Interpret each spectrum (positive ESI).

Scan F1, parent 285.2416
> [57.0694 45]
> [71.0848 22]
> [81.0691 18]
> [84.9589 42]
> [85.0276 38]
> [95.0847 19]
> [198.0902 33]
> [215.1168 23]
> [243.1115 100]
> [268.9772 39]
Ion formula probably C17H33O3+. Elutes at 11.2 min.
Assigned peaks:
- 57.0694 = C4H9+
- 71.0848 = C5H11+
- 81.0691 = C6H9+
- 85.0276 = C4H5O2+
- 95.0847 = C7H11+ (C10H22O3 lost)

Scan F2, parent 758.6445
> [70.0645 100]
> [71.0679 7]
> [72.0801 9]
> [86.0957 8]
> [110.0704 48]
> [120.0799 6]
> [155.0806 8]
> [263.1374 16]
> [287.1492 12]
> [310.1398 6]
Small ions: 155.0806 C7H11N2O2+, 120.0799 C8H10N+, 110.0704 C5H8N3+, 86.0957 C5H12N+, 72.0801 C4H10N+, 70.0645 C4H8N+. Elutes at 12.0 min.

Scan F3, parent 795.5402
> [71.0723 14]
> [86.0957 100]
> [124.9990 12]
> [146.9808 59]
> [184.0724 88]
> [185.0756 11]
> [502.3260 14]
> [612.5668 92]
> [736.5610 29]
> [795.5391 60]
Small ions: 86.0957 C5H12N+. Elutes at 13.5 min.

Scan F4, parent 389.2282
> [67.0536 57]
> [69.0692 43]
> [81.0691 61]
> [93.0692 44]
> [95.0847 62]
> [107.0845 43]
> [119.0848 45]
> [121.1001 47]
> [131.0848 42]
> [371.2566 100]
Ion C21H34NaO5+, likely [M+Na]+ of C21H34O5; structure open. Elutes at 13.2 min.
Assigned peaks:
- 67.0536 = C5H7+
- 69.0692 = C5H9+
- 81.0691 = C6H9+
- 93.0692 = C7H9+
- 95.0847 = C7H11+
- 107.0845 = C8H11+
- 119.0848 = C9H11+
- 121.1001 = C9H13+
- 131.0848 = C10H11+

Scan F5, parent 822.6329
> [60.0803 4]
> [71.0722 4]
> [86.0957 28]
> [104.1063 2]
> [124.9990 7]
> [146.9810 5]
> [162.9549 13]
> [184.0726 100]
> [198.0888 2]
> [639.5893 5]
Probably PC O-40:5, C48H88NO7P, as [M+H]+. Elutes at 13.9 min.
Assigned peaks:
- 86.0957 = C5H12N+
- 124.9990 = C2H6O4P+
- 184.0726 = C5H15NO4P+

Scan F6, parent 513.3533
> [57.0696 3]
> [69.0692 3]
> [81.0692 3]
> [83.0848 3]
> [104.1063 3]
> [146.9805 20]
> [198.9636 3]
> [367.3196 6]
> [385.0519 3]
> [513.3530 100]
Small ions: 104.1063 C5H14NO+, 83.0848 C6H11+, 81.0692 C6H9+, 69.0692 C5H9+, 57.0696 C4H9+. Elutes at 13.6 min.

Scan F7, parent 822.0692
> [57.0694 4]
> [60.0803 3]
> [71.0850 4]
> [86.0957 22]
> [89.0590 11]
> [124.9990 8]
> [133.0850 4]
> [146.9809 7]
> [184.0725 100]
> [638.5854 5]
Small ions: 89.0590 C4H9O2+, 86.0957 C5H12N+. Elutes at 14.1 min.

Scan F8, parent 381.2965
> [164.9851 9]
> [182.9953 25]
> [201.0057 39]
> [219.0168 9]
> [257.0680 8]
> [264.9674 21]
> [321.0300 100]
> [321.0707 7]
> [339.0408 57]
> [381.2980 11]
Ion formula C21H42NaO4+; adduct and structure open. Another ion of the same compound would help confirm this. Some main peaks are unassigned, so the spectrum may be mixed. Elutes at 11.4 min.

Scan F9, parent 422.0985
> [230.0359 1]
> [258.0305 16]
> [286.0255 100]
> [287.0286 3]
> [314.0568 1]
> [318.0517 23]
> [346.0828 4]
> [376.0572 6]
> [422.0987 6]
O-Des[2-aminoethyl]-O-carboxymethyl dehydroamlodipine, CCOC(=O)c1c(COCC(=O)O)nc(C)c(C(=O)OC)c1-c1ccccc1Cl; C20H20ClNO7, [M+H]+. No standard was run. Elutes at 12.5 min.

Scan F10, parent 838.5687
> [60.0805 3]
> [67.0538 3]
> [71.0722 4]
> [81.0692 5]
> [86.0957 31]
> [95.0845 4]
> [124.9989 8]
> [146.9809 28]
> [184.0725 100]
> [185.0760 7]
Ion formula probably C48H82NNaO7P+. Another ion of the same compound would help confirm this. Elutes at 14.1 min.
Assigned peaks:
- 81.0692 = C6H9+
- 86.0957 = C5H12N+
- 95.0845 = C7H11+
- 146.9809 = C2H5NaO4P+

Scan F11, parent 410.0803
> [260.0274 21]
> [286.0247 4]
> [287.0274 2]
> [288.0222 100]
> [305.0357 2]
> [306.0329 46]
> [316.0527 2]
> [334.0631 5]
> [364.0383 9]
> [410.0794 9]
Ion formula probably C19H19ClNO7+. The selected precursor is its M+2 isotope peak. Elutes at 12.2 min.

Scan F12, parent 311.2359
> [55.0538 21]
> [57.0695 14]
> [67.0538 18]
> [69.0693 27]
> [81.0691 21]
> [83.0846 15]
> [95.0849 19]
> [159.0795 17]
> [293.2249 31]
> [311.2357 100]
Ion formula probably C22H31O+. Elutes at 14.7 min.
Assigned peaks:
- 55.0538 = C4H7+
- 57.0695 = C4H9+
- 67.0538 = C5H7+
- 69.0693 = C5H9+
- 81.0691 = C6H9+
- 83.0846 = C6H11+
- 95.0849 = C7H11+
- 159.0795 = C11H11O+ (C11H20 lost)
- 293.2249 = C22H29+ (H2O lost)
- 311.2357 = precursor

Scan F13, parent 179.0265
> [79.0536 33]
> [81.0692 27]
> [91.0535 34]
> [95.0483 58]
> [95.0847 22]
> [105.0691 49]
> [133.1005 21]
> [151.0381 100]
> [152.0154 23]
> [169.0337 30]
Neutral losses: HCN to 152.0154. Small ions: 91.0535 C7H7+, 79.0536 C6H7+. Elutes at 12.2 min.

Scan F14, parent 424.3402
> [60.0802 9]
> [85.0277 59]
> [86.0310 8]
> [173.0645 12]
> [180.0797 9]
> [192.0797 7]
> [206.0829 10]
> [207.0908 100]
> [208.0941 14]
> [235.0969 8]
Ion formula C25H46NO4+; adduct and structure open. Elutes at 12.4 min.

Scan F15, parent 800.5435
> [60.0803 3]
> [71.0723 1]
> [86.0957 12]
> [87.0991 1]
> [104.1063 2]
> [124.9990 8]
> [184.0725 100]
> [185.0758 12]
Ion C43H79NO10P+, likely [M+H]+ of C43H78NO10P; structure open. Likely class: Glycerophospholipids. Elutes at 14.6 min.
Assigned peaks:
- 86.0957 = C5H12N+
- 124.9990 = C2H6O4P+
- 184.0725 = C5H15NO4P+

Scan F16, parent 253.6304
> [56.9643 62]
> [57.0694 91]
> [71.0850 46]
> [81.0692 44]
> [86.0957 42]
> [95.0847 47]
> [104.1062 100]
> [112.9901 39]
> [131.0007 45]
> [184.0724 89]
Unassigned. Elutes at 12.9 min.

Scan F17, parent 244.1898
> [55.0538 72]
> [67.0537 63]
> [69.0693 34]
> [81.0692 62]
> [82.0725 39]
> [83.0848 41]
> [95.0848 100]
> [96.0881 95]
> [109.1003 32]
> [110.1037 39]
Ion C13H26NO3+, likely [M+H]+ of C13H25NO3; structure open. Elutes at 12.5 min.
Assigned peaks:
- 55.0538 = C4H7+ (C9H19NO3 lost)
- 67.0537 = C5H7+ (C8H19NO3 lost)
- 69.0693 = C5H9+ (C8H17NO3 lost)
- 81.0692 = C6H9+ (C7H17NO3 lost)
- 83.0848 = C6H11+ (C7H15NO3 lost)
- 95.0848 = C7H11+ (C6H15NO3 lost)
- 109.1003 = C8H13+ (C5H13NO3 lost)

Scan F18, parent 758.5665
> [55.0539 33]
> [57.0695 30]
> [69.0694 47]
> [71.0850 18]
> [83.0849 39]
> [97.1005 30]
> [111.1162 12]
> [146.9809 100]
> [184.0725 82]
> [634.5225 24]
Ion formula C42H81NO8P+; adduct and structure open. Elutes at 14.7 min.
Assigned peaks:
- 55.0539 = C4H7+
- 57.0695 = C4H9+
- 69.0694 = C5H9+
- 71.0850 = C5H11+
- 83.0849 = C6H11+
- 97.1005 = C7H13+
- 111.1162 = C8H15+
- 184.0725 = C5H15NO4P+

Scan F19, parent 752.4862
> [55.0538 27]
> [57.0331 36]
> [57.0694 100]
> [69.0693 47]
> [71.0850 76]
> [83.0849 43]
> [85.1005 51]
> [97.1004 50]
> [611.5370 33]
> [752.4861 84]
Small ions: 97.1004 C7H13+, 85.1005 C6H13+, 83.0849 C6H11+, 71.0850 C5H11+, 69.0693 C5H9+, 57.0694 C4H9+, 57.0331 C3H5O+, 55.0538 C4H7+. Formula candidates: C48H66NO6+ 0.43; C36H70N3O13+ 0.16. Elutes at 14.8 min.

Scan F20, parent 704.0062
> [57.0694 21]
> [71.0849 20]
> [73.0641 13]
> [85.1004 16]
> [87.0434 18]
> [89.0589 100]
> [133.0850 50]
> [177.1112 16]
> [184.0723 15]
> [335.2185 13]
Small ions: 133.0850 C6H13O3+, 89.0589 C4H9O2+, 87.0434 C4H7O2+, 85.1004 C6H13+, 73.0641 C4H9O+, 71.0849 C5H11+, 57.0694 C4H9+. Elutes at 14.9 min.

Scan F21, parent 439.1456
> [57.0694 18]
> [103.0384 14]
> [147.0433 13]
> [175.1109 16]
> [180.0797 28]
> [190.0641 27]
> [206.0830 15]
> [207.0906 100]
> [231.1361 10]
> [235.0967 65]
Small ions: 103.0384 C4H7O3+, 57.0694 C4H9+. Elutes at 12.5 min.

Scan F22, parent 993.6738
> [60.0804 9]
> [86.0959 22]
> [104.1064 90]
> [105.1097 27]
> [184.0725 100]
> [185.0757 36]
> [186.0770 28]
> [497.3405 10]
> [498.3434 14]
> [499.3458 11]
Ion formula probably C48H101N2O14P2+. The selected precursor is its M+2 isotope peak. Elutes at 13.2 min.

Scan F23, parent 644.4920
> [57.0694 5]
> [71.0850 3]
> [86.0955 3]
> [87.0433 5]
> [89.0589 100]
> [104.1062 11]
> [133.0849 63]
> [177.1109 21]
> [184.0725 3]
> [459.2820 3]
Ion C32H70NO11+, likely [M+NH4]+ of C32H66O11; structure open. Elutes at 13.1 min.
Assigned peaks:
- 57.0694 = C4H9+
- 87.0433 = C4H7O2+
- 89.0589 = C4H9O2+
- 133.0849 = C6H13O3+
- 177.1109 = C8H17O4+
Structure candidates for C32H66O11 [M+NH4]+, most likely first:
- 37% CCCCCCCCCCCCOCCOCCOCCOCCOCCOCCOCCOCCOCCOCCO
- 6% CC(C)CC(C)CC(CC(C)C)OCCOCCOCCOCCOCCOCCOCCOCCOCCOCCO
- 4% CCCCCCCCCCC(C)OCCOCCOCCOCCOCCOCCOCCOCCOCCOCCO (in silico)
- 53% not listed

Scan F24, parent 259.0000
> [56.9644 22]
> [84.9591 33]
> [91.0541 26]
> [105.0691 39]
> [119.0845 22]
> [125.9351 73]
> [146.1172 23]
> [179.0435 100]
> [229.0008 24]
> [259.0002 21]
Neutral losses: SO3 to 179.0435. Small ions: 91.0541 C7H7+. Elutes at 12.0 min.

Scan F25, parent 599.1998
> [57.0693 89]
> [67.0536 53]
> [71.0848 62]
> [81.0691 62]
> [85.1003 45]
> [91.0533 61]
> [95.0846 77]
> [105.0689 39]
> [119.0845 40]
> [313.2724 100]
Small ions: 119.0845 C9H11+, 105.0689 C8H9+, 95.0846 C7H11+, 91.0533 C7H7+, 85.1003 C6H13+, 81.0691 C6H9+, 71.0848 C5H11+, 67.0536 C5H7+, 57.0693 C4H9+. Formula candidates: C20H39O20+ 0.40; C24H41O13P2+ 0.27. Elutes at 12.5 min.

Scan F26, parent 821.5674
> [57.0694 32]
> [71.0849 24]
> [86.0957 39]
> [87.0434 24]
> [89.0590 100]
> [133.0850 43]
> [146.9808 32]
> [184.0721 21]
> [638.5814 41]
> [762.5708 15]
Small ions: 133.0850 C6H13O3+, 89.0590 C4H9O2+, 87.0434 C4H7O2+, 86.0957 C5H12N+, 71.0849 C5H11+, 57.0694 C4H9+. Elutes at 14.1 min.

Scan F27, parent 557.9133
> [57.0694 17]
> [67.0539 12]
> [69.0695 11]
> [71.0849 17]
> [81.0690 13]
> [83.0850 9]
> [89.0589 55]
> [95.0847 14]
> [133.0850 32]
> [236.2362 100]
Small ions: 133.0850 C6H13O3+, 95.0847 C7H11+, 89.0589 C4H9O2+, 83.0850 C6H11+, 81.0690 C6H9+, 71.0849 C5H11+, 69.0695 C5H9+, 67.0539 C5H7+, 57.0694 C4H9+. Elutes at 14.3 min.

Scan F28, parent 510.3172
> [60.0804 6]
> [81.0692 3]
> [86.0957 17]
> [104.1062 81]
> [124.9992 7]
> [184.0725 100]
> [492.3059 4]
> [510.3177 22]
Tentatively the lipid LPC 16:1;O (C24H48NO8P, [M+H]+). Elutes at 12.7 min.
Assigned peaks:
- 60.0804 = C3H10N+
- 86.0957 = C5H12N+
- 104.1062 = C5H14NO+
- 124.9992 = C2H6O4P+
- 184.0725 = C5H15NO4P+
- 492.3059 = C24H47NO7P+ (H2O lost)
- 510.3177 = precursor

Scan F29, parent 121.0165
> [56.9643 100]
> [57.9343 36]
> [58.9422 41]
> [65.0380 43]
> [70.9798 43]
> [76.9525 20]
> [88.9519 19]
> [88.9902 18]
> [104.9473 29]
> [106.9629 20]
Reads as inorganic or metal-containing ion. Elutes at 12.0 min.

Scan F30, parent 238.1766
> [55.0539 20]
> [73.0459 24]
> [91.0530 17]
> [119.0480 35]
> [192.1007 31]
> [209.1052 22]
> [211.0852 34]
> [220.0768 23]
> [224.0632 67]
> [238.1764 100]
Ion formula C12H25NNaO2+; adduct and structure open. Another ion of the same compound would help confirm this. Elutes at 12.5 min.

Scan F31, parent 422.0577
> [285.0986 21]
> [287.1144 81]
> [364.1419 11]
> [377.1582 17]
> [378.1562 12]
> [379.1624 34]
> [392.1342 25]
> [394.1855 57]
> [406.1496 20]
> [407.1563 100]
Ion formula C16H15F2N3NaO5S+; adduct and structure open. Another ion of the same compound would help confirm this. Elutes at 12.3 min.

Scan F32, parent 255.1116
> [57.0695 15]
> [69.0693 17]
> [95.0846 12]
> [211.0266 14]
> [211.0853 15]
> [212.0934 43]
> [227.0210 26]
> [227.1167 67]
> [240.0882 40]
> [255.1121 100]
Ion C15H15N2O2+, likely [M+H]+ of C15H14N2O2; structure open. Elutes at 12.2 min.
Assigned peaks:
- 57.0695 = C4H9+ (C11H6N2O2 lost)
- 69.0693 = C5H9+ (C10H6N2O2 lost)
- 95.0846 = C7H11+ (C8H4N2O2 lost)
- 211.0853 = C13H11N2O+ (C2H4O lost)
- 212.0934 = C13H12N2O+•
- 227.1167 = C14H15N2O+ (CO lost)
- 240.0882 = C14H12N2O2+•
- 255.1121 = precursor

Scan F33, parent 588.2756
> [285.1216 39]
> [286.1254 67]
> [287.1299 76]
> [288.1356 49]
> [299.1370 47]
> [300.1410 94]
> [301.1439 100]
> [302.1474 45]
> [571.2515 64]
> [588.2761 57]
No annotation. Elutes at 12.3 min.

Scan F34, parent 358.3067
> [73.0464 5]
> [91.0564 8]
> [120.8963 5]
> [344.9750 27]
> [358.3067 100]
Ion formula C22H41NNaO+; adduct and structure open. Another ion of the same compound would help confirm this. Elutes at 14.4 min.

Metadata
Organism or sample type: Homo sapiens
Acquired on: Orbitrap Fusion Lumos
Extract: cold ethanol protein precipitation
Material: plasma (NIST RM 8231 suite)
Method: C18 HSS T3, positive mode
Group: suite 1 material B
Title: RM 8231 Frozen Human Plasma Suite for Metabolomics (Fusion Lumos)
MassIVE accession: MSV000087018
